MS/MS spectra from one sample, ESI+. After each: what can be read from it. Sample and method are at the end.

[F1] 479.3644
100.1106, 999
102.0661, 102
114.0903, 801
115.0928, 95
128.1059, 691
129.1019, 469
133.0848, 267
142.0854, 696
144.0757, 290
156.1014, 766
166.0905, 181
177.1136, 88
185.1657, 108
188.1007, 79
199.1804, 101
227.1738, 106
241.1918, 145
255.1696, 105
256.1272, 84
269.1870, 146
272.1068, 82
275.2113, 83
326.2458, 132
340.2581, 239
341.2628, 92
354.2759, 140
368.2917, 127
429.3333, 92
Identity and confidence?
Small ions: 100.1106 C6H14N+. tR 6.3 min.

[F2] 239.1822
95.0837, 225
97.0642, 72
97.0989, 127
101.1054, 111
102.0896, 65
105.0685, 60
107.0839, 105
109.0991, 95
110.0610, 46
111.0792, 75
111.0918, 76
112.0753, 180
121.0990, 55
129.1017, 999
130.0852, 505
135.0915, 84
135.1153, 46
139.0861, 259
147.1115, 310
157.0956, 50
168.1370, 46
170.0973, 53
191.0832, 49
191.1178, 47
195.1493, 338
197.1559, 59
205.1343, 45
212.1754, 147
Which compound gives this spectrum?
Small ions: 101.1054 C5H13N2+, 97.0989 C7H13+. tR 7.0 min.

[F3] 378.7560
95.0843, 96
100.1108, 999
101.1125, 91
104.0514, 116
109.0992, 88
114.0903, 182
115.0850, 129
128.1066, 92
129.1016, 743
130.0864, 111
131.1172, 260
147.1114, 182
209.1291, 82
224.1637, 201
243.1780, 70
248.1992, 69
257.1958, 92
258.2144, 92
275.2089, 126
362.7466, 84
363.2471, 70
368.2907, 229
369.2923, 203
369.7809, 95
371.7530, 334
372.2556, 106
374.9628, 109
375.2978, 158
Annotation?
Small ions: 115.0850 C5H11N2O+, 100.1108 C6H14N+. tR 7.2 min.

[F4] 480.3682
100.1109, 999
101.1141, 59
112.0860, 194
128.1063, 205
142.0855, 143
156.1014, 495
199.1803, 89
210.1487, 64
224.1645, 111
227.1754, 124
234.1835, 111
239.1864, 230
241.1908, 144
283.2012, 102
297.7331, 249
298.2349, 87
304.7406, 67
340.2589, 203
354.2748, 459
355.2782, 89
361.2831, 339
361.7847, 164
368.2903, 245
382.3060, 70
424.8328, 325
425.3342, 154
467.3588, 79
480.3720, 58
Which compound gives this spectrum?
Small ions: 100.1109 C6H14N+. Formula candidates: C28H50NO5+, score 0.22. tR 7.2 min.

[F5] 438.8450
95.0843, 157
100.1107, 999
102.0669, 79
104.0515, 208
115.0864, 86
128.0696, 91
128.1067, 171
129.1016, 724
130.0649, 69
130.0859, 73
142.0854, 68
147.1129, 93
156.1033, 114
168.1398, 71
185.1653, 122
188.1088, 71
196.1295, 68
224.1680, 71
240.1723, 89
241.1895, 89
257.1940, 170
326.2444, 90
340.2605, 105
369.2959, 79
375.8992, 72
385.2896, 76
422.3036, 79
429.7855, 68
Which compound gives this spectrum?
Small ions: 115.0864 C5H11N2O+, 100.1107 C6H14N+. tR 7.6 min.

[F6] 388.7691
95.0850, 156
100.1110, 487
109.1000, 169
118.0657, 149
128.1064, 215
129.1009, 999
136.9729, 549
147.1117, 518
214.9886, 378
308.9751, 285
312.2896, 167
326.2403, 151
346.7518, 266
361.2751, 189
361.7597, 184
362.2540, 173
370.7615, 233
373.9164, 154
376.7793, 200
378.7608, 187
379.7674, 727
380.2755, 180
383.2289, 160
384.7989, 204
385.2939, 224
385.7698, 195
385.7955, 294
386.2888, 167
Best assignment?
Neutral losses: H2O to 370.7615, HCN to 361.7597. Small ions: 100.1110 C6H14N+. tR 7.6 min.

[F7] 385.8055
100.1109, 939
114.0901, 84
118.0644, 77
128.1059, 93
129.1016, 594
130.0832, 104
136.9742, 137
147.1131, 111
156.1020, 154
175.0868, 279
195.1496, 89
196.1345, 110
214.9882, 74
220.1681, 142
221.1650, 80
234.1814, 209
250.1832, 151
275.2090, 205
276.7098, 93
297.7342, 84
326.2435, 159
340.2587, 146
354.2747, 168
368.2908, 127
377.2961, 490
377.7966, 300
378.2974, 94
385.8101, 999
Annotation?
Small ions: 100.1109 C6H14N+. tR 8.0 min.

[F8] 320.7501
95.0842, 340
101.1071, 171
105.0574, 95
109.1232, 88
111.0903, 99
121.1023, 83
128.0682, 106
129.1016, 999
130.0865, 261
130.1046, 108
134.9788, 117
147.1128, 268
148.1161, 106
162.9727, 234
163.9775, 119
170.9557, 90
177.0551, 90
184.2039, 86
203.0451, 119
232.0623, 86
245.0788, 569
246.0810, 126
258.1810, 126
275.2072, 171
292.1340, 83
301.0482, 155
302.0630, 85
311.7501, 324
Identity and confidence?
Small ions: 101.1071 C5H13N2+. tR 8.0 min.

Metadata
Species: Photorhabdus or Xenorhabdus
Acquired on: impact
Preparation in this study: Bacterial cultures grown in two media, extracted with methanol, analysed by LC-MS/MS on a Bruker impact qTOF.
Extract: methanol
Method: Bruker impact qTOF LC-MS/MS
Material: bacterial culture extract
Project: PhotoXeno Thai screen
